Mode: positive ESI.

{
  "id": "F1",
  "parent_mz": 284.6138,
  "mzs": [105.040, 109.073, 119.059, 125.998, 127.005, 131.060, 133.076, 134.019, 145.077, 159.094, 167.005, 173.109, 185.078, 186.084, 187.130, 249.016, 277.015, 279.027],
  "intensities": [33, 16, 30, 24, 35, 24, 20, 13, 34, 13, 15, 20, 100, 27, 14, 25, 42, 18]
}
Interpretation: Not annotated. Eluted at 207 s.

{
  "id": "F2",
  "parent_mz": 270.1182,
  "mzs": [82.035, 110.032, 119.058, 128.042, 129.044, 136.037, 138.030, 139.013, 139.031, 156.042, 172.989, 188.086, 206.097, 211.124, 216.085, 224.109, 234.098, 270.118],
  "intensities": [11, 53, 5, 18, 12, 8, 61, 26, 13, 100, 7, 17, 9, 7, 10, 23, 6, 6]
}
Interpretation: Losses from the precursor: 3 H2O to 216.085. Small ions: 139.013 C5H3N2O3+. Eluted at 95 s.

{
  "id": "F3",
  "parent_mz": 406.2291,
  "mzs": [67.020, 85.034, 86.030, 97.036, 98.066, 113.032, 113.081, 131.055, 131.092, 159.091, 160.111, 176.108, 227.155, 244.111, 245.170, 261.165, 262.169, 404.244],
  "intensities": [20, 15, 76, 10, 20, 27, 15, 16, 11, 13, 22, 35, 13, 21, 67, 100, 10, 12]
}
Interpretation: Small ions: 160.111 C11H14N+, 159.091 C10H11N2+. Eluted at 143 s.

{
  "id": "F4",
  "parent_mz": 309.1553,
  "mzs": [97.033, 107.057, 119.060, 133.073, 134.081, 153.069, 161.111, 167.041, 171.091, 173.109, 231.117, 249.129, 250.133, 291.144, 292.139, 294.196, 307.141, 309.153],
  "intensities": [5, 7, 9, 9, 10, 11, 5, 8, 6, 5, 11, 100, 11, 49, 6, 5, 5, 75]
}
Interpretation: Losses from the precursor: H2O to 291.144. Small ions: 171.091 C11H11N2+, 134.081 C5H12NO3+, 119.060 C7H7N2+. Eluted at 207 s.

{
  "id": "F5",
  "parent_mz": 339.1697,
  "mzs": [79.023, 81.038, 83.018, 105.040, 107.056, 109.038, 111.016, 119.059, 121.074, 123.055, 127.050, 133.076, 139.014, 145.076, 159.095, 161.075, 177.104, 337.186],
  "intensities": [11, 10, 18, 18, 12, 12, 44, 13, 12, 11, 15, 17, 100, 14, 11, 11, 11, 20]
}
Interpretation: Small ions: 145.076 C9H9N2+, 139.014 C5H3N2O3+, 133.076 C8H9N2+, 127.050 C5H7N2O2+. Eluted at 215 s.

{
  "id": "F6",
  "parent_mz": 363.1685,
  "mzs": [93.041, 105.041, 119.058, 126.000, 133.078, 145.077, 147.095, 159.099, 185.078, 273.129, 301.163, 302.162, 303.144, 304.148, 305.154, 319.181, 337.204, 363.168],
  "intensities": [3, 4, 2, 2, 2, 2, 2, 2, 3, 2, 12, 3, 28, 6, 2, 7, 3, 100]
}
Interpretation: Tentative composition C20H24N2NaO3+. Another ion of the same compound would help confirm this. Eluted at 218 s.

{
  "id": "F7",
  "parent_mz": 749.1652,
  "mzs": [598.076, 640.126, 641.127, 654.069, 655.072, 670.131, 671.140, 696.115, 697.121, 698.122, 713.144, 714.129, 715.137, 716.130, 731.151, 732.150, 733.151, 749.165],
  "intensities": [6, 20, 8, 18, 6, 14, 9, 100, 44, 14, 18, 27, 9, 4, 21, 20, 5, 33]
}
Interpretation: Losses from the precursor: H2O to 731.151, H2O + NH3 to 714.129, 2 H2O to 713.144. Eluted at 193 s.

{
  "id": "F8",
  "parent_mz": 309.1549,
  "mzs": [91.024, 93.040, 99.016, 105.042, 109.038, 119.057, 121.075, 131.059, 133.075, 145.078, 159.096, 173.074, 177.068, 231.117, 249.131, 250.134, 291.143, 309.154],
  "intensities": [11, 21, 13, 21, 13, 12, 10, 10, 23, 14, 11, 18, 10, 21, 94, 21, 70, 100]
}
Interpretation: Losses from the precursor: H2O to 291.143. Small ions: 133.075 C8H9N2+. Eluted at 209 s.

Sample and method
Organism listed for the study: Several mushrooms species
Instrument: impact HD
Study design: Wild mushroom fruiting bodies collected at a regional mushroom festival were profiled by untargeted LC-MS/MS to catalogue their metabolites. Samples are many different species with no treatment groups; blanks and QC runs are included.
Material: mushroom fruiting body tissue
Extract: methanol
Setting: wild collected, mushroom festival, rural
Title: Mount Pisgah Mushrooms 2019 Samples
Repository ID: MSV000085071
